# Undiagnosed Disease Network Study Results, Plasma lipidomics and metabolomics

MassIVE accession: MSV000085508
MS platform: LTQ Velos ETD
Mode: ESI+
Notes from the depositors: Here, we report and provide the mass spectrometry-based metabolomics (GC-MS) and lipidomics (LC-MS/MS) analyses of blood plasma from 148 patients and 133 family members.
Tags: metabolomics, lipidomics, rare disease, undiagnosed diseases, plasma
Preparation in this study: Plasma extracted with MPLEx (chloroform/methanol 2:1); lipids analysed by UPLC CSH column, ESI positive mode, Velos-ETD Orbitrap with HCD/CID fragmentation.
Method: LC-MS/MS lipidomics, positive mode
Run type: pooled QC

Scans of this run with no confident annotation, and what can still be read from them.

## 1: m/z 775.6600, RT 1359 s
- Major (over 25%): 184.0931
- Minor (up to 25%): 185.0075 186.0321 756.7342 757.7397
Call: Ion formula probably C44H90N2O6P+. The selected precursor is its M+2 isotope peak.

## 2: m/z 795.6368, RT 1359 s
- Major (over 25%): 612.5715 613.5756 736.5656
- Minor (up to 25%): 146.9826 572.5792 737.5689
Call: Ion C44H89N2NaO6P+, likely [M+Na]+ of C44H89N2O6P; structure open. Likely class: Sphingolipids.
Fragment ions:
m/z 146.9826 C2H5NaO4P+
m/z 736.5656 C41H80NNaO6P+ loss of C3H9N

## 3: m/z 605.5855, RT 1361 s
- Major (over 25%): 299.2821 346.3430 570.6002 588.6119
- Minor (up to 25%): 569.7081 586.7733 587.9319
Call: Likely inorganic or metal-containing ion.

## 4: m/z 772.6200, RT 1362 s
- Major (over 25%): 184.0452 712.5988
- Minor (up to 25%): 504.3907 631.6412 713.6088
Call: Ion formula probably C44H87NO7P+. A better scan would help confirm this.

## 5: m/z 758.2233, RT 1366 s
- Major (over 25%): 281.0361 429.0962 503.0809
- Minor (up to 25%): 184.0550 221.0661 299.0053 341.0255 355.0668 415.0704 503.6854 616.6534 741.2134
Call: Likely siloxane background ion. A better scan would help confirm this.

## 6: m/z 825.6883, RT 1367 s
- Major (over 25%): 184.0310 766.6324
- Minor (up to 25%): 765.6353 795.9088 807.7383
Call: Tentatively the lipid SM 43:3;O2 (C48H93N2O6P, [M+H]+). A better scan would help confirm this.

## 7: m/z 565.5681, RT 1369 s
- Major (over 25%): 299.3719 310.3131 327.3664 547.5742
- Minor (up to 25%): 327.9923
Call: Composition C36H73N2O2+; not identified further. A better scan would help confirm this. Much of the strong signal is not assigned to this ion.

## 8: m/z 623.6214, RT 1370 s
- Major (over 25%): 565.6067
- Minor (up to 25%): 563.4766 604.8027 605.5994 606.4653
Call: Likely inorganic or metal-containing ion.

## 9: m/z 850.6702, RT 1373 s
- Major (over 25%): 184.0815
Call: Ion formula probably C50H93NO7P+. A better scan would help confirm this.

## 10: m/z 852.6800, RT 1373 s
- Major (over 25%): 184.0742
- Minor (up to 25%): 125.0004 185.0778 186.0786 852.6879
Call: Tentatively the lipid PC O-42:5 (C50H92NO7P, [M+H]+). The selected precursor is its M+2 isotope peak.

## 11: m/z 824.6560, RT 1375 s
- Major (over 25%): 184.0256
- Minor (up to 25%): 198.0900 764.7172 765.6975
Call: Ion formula probably C48H91NO7P+. A better scan would help confirm this.

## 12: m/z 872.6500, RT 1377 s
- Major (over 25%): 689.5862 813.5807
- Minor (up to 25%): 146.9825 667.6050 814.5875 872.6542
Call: Ion C50H92NNaO7P+, likely [M+Na]+ of C50H92NO7P; structure open. Likely class: Glycerophospholipids.
Fragment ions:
m/z 146.9825 C2H5NaO4P+
m/z 813.5807 C47H83NaO7P+ loss of C3H9N
m/z 872.6542 C50H92NNaO7P+ precursor

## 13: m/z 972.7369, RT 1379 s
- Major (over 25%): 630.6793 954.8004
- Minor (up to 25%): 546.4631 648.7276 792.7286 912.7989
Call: Composition C54H102NO13+; not identified further. A better scan would help confirm this. Much of the strong signal is not assigned to this ion.

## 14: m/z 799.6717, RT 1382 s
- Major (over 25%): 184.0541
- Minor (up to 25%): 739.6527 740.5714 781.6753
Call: Ion formula probably C46H92N2O6P+. A better scan would help confirm this. Much of the strong signal is not assigned to this ion.

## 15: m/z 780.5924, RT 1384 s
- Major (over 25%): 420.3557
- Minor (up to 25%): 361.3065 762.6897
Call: Ion formula probably C45H83NO7P+. A better scan would help confirm this.

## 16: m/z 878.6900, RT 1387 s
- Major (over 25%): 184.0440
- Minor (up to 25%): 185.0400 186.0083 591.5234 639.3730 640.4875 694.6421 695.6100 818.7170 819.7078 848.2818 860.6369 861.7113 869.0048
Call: Ion formula probably C52H95NO7P+. The selected precursor is its M+2 isotope peak.

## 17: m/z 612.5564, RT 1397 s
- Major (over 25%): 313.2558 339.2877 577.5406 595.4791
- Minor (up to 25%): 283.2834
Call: Composition C37H74NO5+; not identified further.

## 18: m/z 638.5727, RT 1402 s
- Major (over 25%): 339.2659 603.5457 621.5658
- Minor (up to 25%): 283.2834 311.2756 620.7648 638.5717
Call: Ion formula probably C39H76NO5+.

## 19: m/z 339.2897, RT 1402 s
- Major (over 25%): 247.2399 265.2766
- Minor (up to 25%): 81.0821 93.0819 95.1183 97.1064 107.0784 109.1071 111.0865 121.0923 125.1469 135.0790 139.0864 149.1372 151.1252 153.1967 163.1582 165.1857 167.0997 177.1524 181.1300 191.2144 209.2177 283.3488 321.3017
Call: Composition C21H39O3+; not identified further. A better scan would help confirm this.
